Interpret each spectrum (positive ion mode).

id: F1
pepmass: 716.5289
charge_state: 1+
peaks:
51.9594;4
55.0542;14 C4H7+
67.0542;44 C5H7+
69.0698;17 C5H9+
79.0542;11 C6H7+
81.0697;54 C6H9+
83.0854;7 C6H11+
91.0544;5 C7H7+
93.0696;16 C7H9+
95.0852;52 C7H11+
107.0855;12 C8H11+
109.1012;26 C8H13+
121.1010;16 C9H13+
123.1163;13 C9H15+
131.0859;8 C10H11+
135.1167;9 C10H15+
147.1161;7 C11H15+
154.0236;5
161.1322;8 C12H17+
261.2195;16
279.2328;16
297.2401;7
347.2205;16 C21H31O4+
365.2315;22 C21H33O5+
383.2417;100 C21H35O6+
485.6852;6
559.1555;7
Result: Ion formula probably C39H74NO10+. (p = 0.69). Eluted at 503 s.

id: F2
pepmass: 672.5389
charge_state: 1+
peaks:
55.0545;14 C4H7+
67.0542;48 C5H7+
71.0490;8 C4H7O+
79.0541;27 C6H7+
81.0698;39 C6H9+
83.0855;14 C6H11+
85.0645;12 C5H9O+
93.0699;26 C7H9+
95.0801;6
95.0851;30 C7H11+
97.1010;13 C7H13+
105.0700;11 C8H9+
107.0853;26 C8H11+
109.1011;30 C8H13+
119.0854;7 C9H11+
121.1011;31 C9H13+
123.1164;8 C9H15+
125.0958;7 C8H13O+
131.0855;7 C10H11+
133.1012;14 C10H13+
135.1168;47 C10H15+
149.1325;10 C11H17+
151.0046;8
162.0962;6
181.1232;7
195.1378;7 C12H19O2+
241.1957;12
259.2048;18 C18H27O+
277.2157;100 C18H29O2+
279.2312;15 C18H31O2+
295.2265;65 C18H31O3+
313.2367;82 C18H33O4+
351.9266;7
402.7315;6
557.7960;7
609.4710;10 C36H65O7+ (loss of C2H9NO)
Result: Ion formula probably C38H74NO8+. (p = 0.76). Eluted at 431 s.

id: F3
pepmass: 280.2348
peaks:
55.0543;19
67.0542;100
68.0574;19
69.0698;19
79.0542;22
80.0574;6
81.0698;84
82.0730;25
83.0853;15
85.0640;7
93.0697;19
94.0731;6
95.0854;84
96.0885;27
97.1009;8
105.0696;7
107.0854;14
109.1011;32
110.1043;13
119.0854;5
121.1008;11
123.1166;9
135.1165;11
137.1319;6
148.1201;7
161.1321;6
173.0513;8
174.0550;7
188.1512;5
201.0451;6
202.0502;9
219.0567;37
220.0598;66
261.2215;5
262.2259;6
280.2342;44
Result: The ion is C18H31O2+. Class: Fatty Acyls. The selected precursor is its M+1 isotope peak. (p = 0.98). Eluted at 344 s.

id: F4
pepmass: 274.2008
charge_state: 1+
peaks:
55.0544;9 C4H7+
56.0497;7 C3H6N+
60.0445;14 C2H6NO+
67.0543;11 C5H7+
69.0698;77 C5H9+
79.0539;8 C6H7+
84.0442;69 C4H6NO+
87.0260;18
88.0389;14 C3H6NO2+
96.0443;9 C5H6NO+
105.0696;9 C8H9+
111.1162;10 C8H15+
121.0281;32 C7H5O2+
122.0267;29
123.0801;9 C8H11O+
130.0496;100 C5H8NO3+
143.0886;21
151.0388;9
164.0374;16
165.0124;8
167.0346;19
186.1422;8
197.0442;15
232.1373;15
247.7934;8
Result: Likely formula C14H27NO4 ([M+H]+, ion C14H28NO4+). Class: Carboxylic acids and derivatives. (p = 0.78). Eluted at 310 s.

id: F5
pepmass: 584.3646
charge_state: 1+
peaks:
56.0497;2
70.0650;100 C4H8N+
72.0806;5 C4H10N+
84.0443;9 C4H6NO+
84.0806;6 C5H10N+
86.0962;91 C5H12N+
102.0546;3
110.0710;4
120.0807;5 C8H10N+
129.1018;3
132.1017;9 C6H14NO2+
181.0968;6 C9H13N2O2+
183.1488;2
199.1802;16 C11H23N2O+
209.0914;5 C10H13N2O3+
227.1747;12 C12H23N2O2+
229.1541;91 C11H21N2O3+
340.1884;6
356.2179;6 C17H30N3O5+
358.1955;5 C16H28N3O6+
Result: Ion formula probably C28H50N5O8+. (p = 0.71). Eluted at 267 s.

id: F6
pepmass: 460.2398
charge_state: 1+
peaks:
56.0495;5 C3H6N+
69.0699;4 C5H9+
70.0651;48 C4H8N+
71.0683;4
72.0807;33 C4H10N+
74.0599;8 C3H8NO+
83.0604;5 C4H7N2+
84.0443;26 C4H6NO+
84.0807;35 C5H10N+
86.0963;100 C5H12N+
87.0552;4 C3H7N2O+
88.0394;5 C3H6NO2+
101.0709;10 C4H9N2O+
102.0547;14 C4H8NO2+
104.0529;4
110.0713;6 C5H8N3+
116.0707;14 C5H10NO2+
129.0660;5 C5H9N2O2+
129.1021;24 C6H13N2O+
132.1021;6 C6H14NO2+
157.1334;14 C8H17N2O+
159.0764;8 C6H11N2O3+
173.0920;9 C7H13N2O3+
173.1284;5 C8H17N2O2+
185.1283;8 C9H17N2O2+
187.0714;10 C7H11N2O4+
187.1073;12 C8H15N2O3+
201.0863;6 C8H13N2O4+
215.1389;7 C10H19N2O3+
229.1173;5 C10H17N2O4+
229.1541;9 C11H21N2O3+
258.1075;10 C10H16N3O5+
260.1602;5 C11H22N3O4+
300.1537;12 C13H22N3O5+
371.1923;7 C16H27N4O6+ (loss of C3H7NO2)
442.2295;4 C19H32N5O7+ (loss of H2O)
Result: Likely formula C19H33N5O8 ([M+H]+, ion C19H34N5O8+). (p = 0.80). Eluted at 200 s.

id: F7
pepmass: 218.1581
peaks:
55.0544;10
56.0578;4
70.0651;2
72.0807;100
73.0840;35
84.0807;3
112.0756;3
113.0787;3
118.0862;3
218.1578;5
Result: Likely formula C10H20N2O3 ([M+H]+, ion C10H21N2O3+). Class: Carboxylic acids and derivatives. The selected precursor is its M+1 isotope peak. (p = 0.89). Eluted at 84 s.

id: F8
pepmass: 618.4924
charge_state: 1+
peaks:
55.0544;15 C4H7+
67.0542;22 C5H7+
69.0698;24 C5H9+
79.0539;16 C6H7+
81.0698;28 C6H9+
83.0483;7 C5H7O+
93.0697;16 C7H9+
94.9000;5
95.0854;27 C7H11+
97.0645;10 C6H9O+
97.1011;12 C7H13+
105.0696;8 C8H9+
107.0850;14 C8H11+
109.1012;12 C8H13+
121.1009;16 C9H13+
123.0801;14 C8H11O+
131.0853;6 C10H11+
133.1007;11 C10H13+
135.1164;24 C10H15+
139.1107;7 C9H15O+
160.8704;6
189.1112;7 C9H17O4+
203.9768;6
214.2138;6
277.2154;23 C18H29O2+
291.8038;6
295.2260;100 C18H31O3+
313.2369;43 C18H33O4+
331.2468;26 C18H35O5+
Result: Ion formula probably C34H68NO8+. (p = 0.52). Eluted at 415 s.

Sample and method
Source: Mus musculus
Acquired on: Q Exactive
Sample: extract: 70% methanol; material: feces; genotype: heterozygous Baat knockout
Study: BAAT knockout mouse metabolome
